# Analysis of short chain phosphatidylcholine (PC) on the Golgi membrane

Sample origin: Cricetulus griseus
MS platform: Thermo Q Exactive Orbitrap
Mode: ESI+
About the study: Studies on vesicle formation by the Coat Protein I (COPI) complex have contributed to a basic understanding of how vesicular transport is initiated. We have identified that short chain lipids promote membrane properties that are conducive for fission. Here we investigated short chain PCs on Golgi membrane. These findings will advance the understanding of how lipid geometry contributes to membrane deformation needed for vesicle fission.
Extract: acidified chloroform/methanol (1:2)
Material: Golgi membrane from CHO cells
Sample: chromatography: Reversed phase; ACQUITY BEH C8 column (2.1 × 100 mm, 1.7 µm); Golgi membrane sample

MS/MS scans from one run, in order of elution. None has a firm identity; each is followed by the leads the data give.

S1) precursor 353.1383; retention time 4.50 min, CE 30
Top (> 50 %)	119.0492 [C8H7O+]
Mid (4–15 %)	99.0808 [C6H11O+] / 120.0526
Low (≤ 4 %)	81.0340 / 269.1292
Ion C21H21O5+, likely [M+H]+ of C21H20O5; structure open. Likely class: Benzene and substituted derivatives. (p = 0.78).
Structure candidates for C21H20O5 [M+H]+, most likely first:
- Cc1ccccc1C(=O)Oc1ccc2oc(C)c(C(=O)OC(C)C)c2c1, p=12%
- Cc1ccc(C(=O)Oc2ccc3oc(C)c(C(=O)OC(C)C)c3c2)cc1, p=5%
- other, p=83%

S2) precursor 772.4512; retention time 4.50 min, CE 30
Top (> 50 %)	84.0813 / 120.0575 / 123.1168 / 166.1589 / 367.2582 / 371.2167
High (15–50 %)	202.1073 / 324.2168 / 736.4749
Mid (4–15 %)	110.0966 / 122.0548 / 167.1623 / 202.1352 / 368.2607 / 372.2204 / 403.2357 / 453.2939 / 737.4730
Losses from the precursor: HCl to 736.4749. By mass alone: 166.1589 C11H20N+, 110.0966 C7H12N+, 84.0813 C5H10N+. Commonly read as 84.0813 (lysine or pipecolate immonium), though other structures fit. Formula: undetermined. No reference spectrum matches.

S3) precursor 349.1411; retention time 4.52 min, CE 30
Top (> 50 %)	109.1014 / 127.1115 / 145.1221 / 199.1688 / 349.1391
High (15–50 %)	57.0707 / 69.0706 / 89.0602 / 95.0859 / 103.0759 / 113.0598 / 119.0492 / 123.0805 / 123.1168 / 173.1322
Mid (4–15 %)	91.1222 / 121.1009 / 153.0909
By mass alone: 173.1322 C13H17+, 123.0805 C8H11O+, 121.1009 C9H13+, 113.0598 C6H9O2+, 109.1014 C8H13+, 103.0759 C5H11O2+, 95.0859 C7H11+, 89.0602 C4H9O2+, 69.0706 C5H9+. Commonly read as 89.0602 (polyethylene glycol unit), though other structures fit. Formula: undetermined. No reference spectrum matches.

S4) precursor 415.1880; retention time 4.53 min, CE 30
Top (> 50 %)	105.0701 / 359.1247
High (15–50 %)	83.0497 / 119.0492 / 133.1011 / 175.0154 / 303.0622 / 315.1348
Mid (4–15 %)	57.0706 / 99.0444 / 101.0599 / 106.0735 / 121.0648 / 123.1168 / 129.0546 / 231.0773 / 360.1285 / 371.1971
By mass alone: 133.1011 C10H13+, 129.0546 C6H9O3+, 121.0648 C8H9O+, 105.0701 C8H9+, 99.0444 C5H7O2+, 83.0497 C5H7O+. Formula: undetermined. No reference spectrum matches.

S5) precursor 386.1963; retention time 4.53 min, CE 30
Top (> 50 %)	105.0701 [C8H9+] / 120.0575 [C8H8O+•]
High (15–50 %)	119.0492 [C8H7O+] / 122.0545 / 123.1168 / 202.1071 [C9H16NO4+ (C13H12O lost)] / 202.1213 / 371.2169
Mid (4–15 %)	80.0267 [C5H4O+•] / 81.0704 [C6H9+] / 106.0734 / 121.0608 / 121.0648 [C8H9O+] / 203.1195 / 268.2630 / 287.1404 / 324.2164 / 331.1299
Best ion formula, uncertain: C22H28NO5+. (p = 0.59) The spectrum may be mixed.

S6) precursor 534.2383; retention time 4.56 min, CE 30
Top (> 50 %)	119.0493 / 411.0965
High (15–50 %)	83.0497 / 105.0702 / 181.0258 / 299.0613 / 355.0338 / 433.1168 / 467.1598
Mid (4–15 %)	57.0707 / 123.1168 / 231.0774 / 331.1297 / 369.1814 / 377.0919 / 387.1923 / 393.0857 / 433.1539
By mass alone: 105.0702 C8H9+, 83.0497 C5H7O+. Formula: undetermined. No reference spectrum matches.

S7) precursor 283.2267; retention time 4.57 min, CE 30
Top (> 50 %)	195.1377 [C12H19O2+ (C5H12O lost)]
High (15–50 %)	109.1013 [C8H13+ (C9H18O3 lost)] / 119.0492 [C8H7O+ (C9H24O2 lost)]
Mid (4–15 %)	57.0707 [C4H9+] / 95.0859 [C7H11+ (C10H20O3 lost)] / 123.1169 / 125.0961 [C8H13O+ (C9H18O2 lost)] / 135.0803 [C9H11O+ (C8H20O2 lost)] / 135.1166 [C10H15+ (C7H16O3 lost)] / 137.0959 [C9H13O+ (C8H18O2 lost)] / 139.0752 [C8H11O2+ (C9H20O lost)] / 149.1323 [C11H17+ (C6H14O3 lost)] / 151.1479 [C11H19+ (C6H12O3 lost)] / 167.1426 [C11H19O+ (C6H12O2 lost)] / 191.1429 / 193.1585 [C13H21O+ (C4H10O2 lost)] / 196.1411 / 265.2157 [C17H29O2+ (H2O lost)]
Ion C17H31O3+, likely [M+H]+ of C17H30O3; structure open. (p = 0.85) The spectrum may be mixed.

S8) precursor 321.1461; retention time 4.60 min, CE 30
Top (> 50 %)	57.0707 [C4H9+] / 69.0706 [C5H9+] / 95.0859 [C7H11+] / 109.1015 [C8H13+] / 119.0493 [C8H7O+] / 123.0806 [C8H11O+ (C8H15KO3 lost)] / 199.1690 [C12H23O2+ (C4H3KO2 lost)] / 321.1457 [C16H26KO4+ (precursor)]
High (15–50 %)	99.0807 [C6H11O+] / 105.0702 [C8H9+] / 107.0857 [C8H11+] / 113.0598 [C6H9O2+] / 119.0859 [C9H11+] / 121.1010 [C9H13+] / 123.1170 / 125.0962 [C8H13O+ (C8H13KO3 lost)] / 133.1014 [C10H13+ (C6H13KO4 lost)] / 141.0911 [C8H13O2+ (C8H13KO2 lost)]
Ion C16H26KO4+, likely [M+K]+ of C16H26O4; structure open. Another ion of the same compound would help confirm this. (p = 0.89)

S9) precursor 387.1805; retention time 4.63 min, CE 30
Top (> 50 %)	105.0701 [C8H9+] / 120.0575 [C8H8O+•] / 123.1169 / 202.1071
High (15–50 %)	80.0267 [C5H4O+•] / 81.0704 [C6H9+] / 122.0546 / 202.1213 / 371.2170
Mid (4–15 %)	82.0238 / 84.0449 / 106.0734 / 119.0492 [C8H7O+] / 121.0649 [C8H9O+] / 203.1199 / 324.2165 / 331.1300 / 372.2202
Best ion formula, uncertain: C22H27O6+. (p = 0.61) The spectrum may be mixed.
Structure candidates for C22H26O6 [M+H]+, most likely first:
- Cc1ccc(C2OC3COC(c4ccc(C)cc4)OC3C(C(O)CO)O2)cc1, p=29%
- Cc1cccc(C2OC3COC(c4cccc(C)c4)OC3C(C(O)CO)O2)c1, p=3%
- Cc1ccc(C2OC3COC(c4ccccc4C)OC3C(C(O)CO)O2)cc1, p=3%
- other, p=65%

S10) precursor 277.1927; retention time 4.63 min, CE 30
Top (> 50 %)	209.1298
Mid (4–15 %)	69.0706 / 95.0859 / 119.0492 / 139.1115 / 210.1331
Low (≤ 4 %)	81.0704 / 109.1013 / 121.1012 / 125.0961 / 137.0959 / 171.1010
Losses from the precursor: C5H8 to 209.1298. Candidate ion formulas, none certain: C14H30O3P+ (79% of fragment height). Top candidate: [M+H]+ of C14H29O3P. Under C14H30O3P+: fragments: 209.1298 C9H22O3P+, 95.0859 C7H11+, 69.0706 C5H9+. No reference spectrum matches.

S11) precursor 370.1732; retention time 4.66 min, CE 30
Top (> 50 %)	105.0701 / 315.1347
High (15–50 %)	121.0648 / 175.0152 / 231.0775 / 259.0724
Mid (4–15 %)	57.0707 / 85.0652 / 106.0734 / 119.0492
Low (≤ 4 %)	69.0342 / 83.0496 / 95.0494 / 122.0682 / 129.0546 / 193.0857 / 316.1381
Ion formula C22H25O5+; adduct and structure open. What was isolated is the M+1 isotope of that ion.

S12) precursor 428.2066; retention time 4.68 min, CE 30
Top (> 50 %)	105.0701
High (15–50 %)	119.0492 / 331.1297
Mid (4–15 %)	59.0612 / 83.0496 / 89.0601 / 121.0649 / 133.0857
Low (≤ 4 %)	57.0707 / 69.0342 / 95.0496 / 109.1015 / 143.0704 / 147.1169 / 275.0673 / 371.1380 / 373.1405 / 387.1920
By mass alone: 121.0649 C8H9O+, 105.0701 C8H9+, 89.0601 C4H9O2+, 83.0496 C5H7O+. Formula: undetermined. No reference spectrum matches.

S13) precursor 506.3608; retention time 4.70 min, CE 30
Top (> 50 %)	104.1073 [C5H14NO+]
High (15–50 %)	86.0969 [C5H12N+] / 181.0259 [C5H10O5P+] / 184.0731 [C5H15NO4P+] / 433.1164 / 506.3594 [C26H53NO6P+ (precursor)]
Mid (4–15 %)	60.0816 [C3H10N+] / 83.0498 [C5H7O+] / 105.0701 [C8H9+] / 119.0493 [C8H7O+] / 124.9998 [C2H6O4P+] / 240.0988 / 313.1193 / 321.0281 / 369.1814 / 377.0897 / 405.1215 / 489.1785
Ion C26H53NO6P+, likely [M+H]+ of C26H52NO6P; structure open. Likely class: Glycerophospholipids. (p = 0.98)

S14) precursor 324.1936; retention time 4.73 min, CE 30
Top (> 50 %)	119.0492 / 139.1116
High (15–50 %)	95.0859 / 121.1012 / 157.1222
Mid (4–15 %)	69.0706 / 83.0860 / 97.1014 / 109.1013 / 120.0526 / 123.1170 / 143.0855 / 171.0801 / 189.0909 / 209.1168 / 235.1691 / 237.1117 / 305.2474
By mass alone: 143.0855 C11H11+, 121.1012 C9H13+, 109.1013 C8H13+, 95.0859 C7H11+, 83.0860 C6H11+, 69.0706 C5H9+. Candidate ion formulas, none certain: C14H31NO5P+ (75% of fragment height). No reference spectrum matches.

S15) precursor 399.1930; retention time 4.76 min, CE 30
Top (> 50 %)	119.0492 [C8H7O+]
Mid (4–15 %)	57.0707 [C4H9+] / 105.0700 [C8H9+] / 111.0442 [C6H7O2+] / 225.0308 / 263.0910 [C14H15O5+ (C8H12N2 lost)] / 281.0932 [C16H13N2O3+ (C6H14O2 lost)] / 399.1920 [C22H27N2O5+ (precursor)]
Low (≤ 4 %)	81.0340 / 101.0599 / 113.0598 / 211.0364 / 337.1548
Best ion formula, uncertain: C22H27N2O5+. (p = 0.69)

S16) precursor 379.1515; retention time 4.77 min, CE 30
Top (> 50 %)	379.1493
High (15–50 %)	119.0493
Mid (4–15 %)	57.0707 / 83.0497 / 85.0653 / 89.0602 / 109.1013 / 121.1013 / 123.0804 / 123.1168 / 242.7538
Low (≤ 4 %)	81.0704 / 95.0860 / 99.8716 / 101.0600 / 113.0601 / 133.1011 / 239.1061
By mass alone: 133.1011 C10H13+, 123.0804 C8H11O+, 121.1013 C9H13+, 113.0601 C6H9O2+, 109.1013 C8H13+, 101.0600 C5H9O2+, 95.0860 C7H11+, 89.0602 C4H9O2+, 85.0653 C5H9O+, 83.0497 C5H7O+, 81.0704 C6H9+. Commonly read as 89.0602 (polyethylene glycol unit), though other structures fit. Formula: undetermined. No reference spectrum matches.

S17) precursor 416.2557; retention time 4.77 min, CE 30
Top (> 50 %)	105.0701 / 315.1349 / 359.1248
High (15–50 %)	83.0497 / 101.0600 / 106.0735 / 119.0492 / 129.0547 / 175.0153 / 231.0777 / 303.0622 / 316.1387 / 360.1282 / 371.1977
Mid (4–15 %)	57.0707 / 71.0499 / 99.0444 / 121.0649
Losses from the precursor: C2H7N to 371.1977. By mass alone: 129.0547 C6H9O3+, 121.0649 C8H9O+, 105.0701 C8H9+, 101.0600 C5H9O2+, 99.0444 C5H7O2+, 83.0497 C5H7O+. Formula: undetermined. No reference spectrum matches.

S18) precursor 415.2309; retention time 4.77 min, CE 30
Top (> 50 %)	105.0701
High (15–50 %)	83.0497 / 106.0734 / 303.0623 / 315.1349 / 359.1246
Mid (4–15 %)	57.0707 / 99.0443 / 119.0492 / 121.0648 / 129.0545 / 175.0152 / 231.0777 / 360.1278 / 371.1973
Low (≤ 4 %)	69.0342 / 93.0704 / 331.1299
Ion C24H32NO5+, likely [M+NH4]+ of C24H28O5; structure open. What was isolated is the M+1 isotope of that ion. (p = 0.71) The spectrum may be mixed.

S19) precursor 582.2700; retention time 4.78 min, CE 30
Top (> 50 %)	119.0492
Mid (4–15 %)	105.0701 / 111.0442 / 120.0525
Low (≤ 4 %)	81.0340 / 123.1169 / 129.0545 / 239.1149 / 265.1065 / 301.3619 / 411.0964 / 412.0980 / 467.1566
Candidate ion formulas, none certain: C32H40NO9+ (64% of fragment height). Under C32H40NO9+: fragment formulas: 119.0492 C8H7O+, 111.0442 C6H7O2+, 105.0701 C8H9+. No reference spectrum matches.

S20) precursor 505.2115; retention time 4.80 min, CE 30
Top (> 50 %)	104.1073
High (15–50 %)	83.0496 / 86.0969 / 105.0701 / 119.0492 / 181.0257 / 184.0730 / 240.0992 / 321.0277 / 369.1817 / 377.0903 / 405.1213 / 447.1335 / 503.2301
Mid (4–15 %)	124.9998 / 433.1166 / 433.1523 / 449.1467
By mass alone: 105.0701 C8H9+, 104.1073 C5H14NO+, 86.0969 C5H12N+, 83.0496 C5H7O+. Commonly read as 104.1073 (choline), though other structures fit. Formula: undetermined. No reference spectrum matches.

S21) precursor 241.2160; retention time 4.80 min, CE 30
Top (> 50 %)	83.0861 [C6H11+ (C9H18O2 lost)] / 95.0859 [C7H11+ (C8H18O2 lost)] / 109.1014 [C8H13+ (C7H16O2 lost)] / 123.1169
High (15–50 %)	57.0707 [C4H9+ (C11H20O2 lost)] / 69.0706 [C5H9+ (C10H20O2 lost)] / 81.0704 [C6H9+ (C9H20O2 lost)] / 97.1016 [C7H13+ (C8H16O2 lost)] / 99.0808 [C6H11O+ (C9H18O lost)] / 107.0859 [C8H11+ (C7H18O2 lost)] / 111.1169 [C8H15+ (C7H14O2 lost)] / 121.1012 [C9H13+ (C6H16O2 lost)] / 135.1167 / 149.1323 / 163.1479 [C12H19+ (C3H10O2 lost)] / 165.1634 [C12H21+ (C3H8O2 lost)] / 205.1947 [C15H25+ (2 H2O lost)] / 241.2155 [C15H29O2+ (precursor)]
Ion C15H29O2+, likely [M+H]+ of C15H28O2; structure open. (p = 0.85)

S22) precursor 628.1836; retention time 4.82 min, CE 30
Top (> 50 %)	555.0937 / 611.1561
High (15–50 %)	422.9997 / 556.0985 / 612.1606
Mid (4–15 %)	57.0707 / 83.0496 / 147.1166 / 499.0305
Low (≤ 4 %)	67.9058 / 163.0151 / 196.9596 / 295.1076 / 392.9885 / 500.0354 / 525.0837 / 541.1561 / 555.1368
By mass alone: 147.1166 C11H15+, 83.0496 C5H7O+. Candidate ion formulas, none certain: C28H37BrF2N3O6+ (75% of fragment height); C31H36BrFN3O5+ (75% of fragment height). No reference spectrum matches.

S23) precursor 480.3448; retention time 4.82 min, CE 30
Top (> 50 %)	104.1072 [C5H14NO+] / 407.1011
High (15–50 %)	86.0969 [C5H12N+] / 119.0491 [C8H7O+] / 184.0730 [C5H15NO4P+] / 240.0992 [C8H19NO5P+] / 351.0381 / 408.1039 / 463.1628 / 480.3444 [C24H51NO6P+ (precursor)]
Mid (4–15 %)	83.0497 [C5H7O+] / 181.0257 [C5H10O5P+] / 275.0074 / 345.1669
Low (≤ 4 %)	237.1118 / 331.1295 / 406.1253 / 407.1285
Ion formula C24H51NO6P+; adduct and structure open. Likely class: Glycerophospholipids. (p = 0.97)

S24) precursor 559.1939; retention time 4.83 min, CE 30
Top (> 50 %)	119.0492 [C8H7O+]
High (15–50 %)	423.1402 / 559.1918 [C30H32NaO9+ (precursor)]
Mid (4–15 %)	81.0341 [C5H5O+] / 105.0700 [C8H9+] / 120.0526 / 265.1066 [C14H17O5+] / 287.0883 / 424.1441
Low (≤ 4 %)	222.0134
Ion C30H32NaO9+, likely [M+Na]+ of C30H32O9; structure open. Likely class: Benzene and substituted derivatives. (p = 0.82)

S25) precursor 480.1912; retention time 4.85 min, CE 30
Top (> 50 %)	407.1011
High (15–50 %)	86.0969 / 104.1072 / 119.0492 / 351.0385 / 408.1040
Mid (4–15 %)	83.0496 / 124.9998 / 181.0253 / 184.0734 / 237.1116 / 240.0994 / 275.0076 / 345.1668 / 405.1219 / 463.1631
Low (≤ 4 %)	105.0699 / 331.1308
Best ion formula, uncertain: C20H36NO8P2+. Another ion of the same compound would help confirm this.
